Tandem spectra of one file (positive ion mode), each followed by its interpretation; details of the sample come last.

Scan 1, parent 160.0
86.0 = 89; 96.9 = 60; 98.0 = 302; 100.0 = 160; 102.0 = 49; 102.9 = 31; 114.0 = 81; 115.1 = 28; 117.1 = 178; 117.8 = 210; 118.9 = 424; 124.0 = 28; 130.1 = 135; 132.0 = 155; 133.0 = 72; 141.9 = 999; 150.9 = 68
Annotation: Likely inorganic or metal-containing ion. Eluted at 0.4 min.

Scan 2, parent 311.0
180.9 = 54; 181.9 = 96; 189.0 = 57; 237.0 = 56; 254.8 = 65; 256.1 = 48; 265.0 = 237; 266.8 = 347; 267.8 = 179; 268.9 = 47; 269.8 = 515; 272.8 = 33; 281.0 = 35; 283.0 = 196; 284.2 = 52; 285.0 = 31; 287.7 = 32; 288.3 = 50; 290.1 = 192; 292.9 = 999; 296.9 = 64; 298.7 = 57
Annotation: Likely inorganic or metal-containing ion. Eluted at 1.1 min.

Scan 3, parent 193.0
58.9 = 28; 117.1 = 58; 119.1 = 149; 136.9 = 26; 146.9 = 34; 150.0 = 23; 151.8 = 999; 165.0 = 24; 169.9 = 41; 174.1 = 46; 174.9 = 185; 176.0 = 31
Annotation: Likely inorganic or metal-containing ion. Eluted at 2.5 min.

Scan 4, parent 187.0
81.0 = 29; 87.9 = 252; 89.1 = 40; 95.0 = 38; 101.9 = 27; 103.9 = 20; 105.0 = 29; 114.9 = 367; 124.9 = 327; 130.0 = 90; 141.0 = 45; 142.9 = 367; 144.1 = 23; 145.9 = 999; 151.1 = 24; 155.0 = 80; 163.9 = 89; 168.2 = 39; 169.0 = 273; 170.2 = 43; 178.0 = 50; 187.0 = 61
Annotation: Likely inorganic or metal-containing ion. Eluted at 3.6 min.

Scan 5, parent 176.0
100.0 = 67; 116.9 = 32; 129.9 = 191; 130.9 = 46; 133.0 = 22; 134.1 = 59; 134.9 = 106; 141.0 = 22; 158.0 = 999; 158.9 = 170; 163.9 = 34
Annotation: Likely inorganic or metal-containing ion. Eluted at 2.5 min.

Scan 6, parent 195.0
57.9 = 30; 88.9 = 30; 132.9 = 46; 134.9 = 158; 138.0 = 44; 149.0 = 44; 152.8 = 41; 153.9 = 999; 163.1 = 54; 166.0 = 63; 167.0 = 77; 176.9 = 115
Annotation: Likely inorganic or metal-containing ion. Eluted at 0.3 min.

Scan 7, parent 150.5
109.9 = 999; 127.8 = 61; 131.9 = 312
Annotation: Likely inorganic or metal-containing ion. Eluted at 1.2 min.

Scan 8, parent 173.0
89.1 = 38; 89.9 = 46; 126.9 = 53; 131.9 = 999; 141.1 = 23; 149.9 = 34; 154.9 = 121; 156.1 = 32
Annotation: Likely inorganic or metal-containing ion. Eluted at 6.0 min.

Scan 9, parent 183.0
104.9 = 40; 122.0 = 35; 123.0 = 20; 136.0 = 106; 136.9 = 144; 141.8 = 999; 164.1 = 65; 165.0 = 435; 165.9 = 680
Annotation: Likely inorganic or metal-containing ion. Eluted at 2.3 min.

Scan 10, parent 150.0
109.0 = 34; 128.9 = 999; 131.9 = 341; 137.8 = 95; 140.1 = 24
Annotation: Likely inorganic or metal-containing ion. Eluted at 1.2 min.

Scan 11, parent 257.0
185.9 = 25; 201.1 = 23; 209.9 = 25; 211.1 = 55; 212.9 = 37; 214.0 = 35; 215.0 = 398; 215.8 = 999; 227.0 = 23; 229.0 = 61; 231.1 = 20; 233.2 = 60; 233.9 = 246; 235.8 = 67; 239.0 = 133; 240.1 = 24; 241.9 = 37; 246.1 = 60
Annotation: Likely inorganic or metal-containing ion. Eluted at 1.2 min.

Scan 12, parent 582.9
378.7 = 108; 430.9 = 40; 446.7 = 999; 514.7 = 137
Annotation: Likely inorganic or metal-containing ion. Eluted at 1.4 min.

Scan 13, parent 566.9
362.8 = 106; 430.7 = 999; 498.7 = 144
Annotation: Likely inorganic or metal-containing ion. Eluted at 1.3 min.

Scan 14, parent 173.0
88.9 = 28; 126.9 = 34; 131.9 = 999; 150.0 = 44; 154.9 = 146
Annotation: Likely inorganic or metal-containing ion. Eluted at 3.1 min.

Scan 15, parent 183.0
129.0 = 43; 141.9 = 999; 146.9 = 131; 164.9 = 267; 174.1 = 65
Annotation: Likely inorganic or metal-containing ion. Eluted at 1.6 min.

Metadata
Source given for the study: sea water
Instrument: TSQ Vantage (Thermo Scientific)
Material: surface seawater
Method: reverse phase LC, TSQ Vantage SRM, ESI
Setting: coastal bay, surface water
Dataset: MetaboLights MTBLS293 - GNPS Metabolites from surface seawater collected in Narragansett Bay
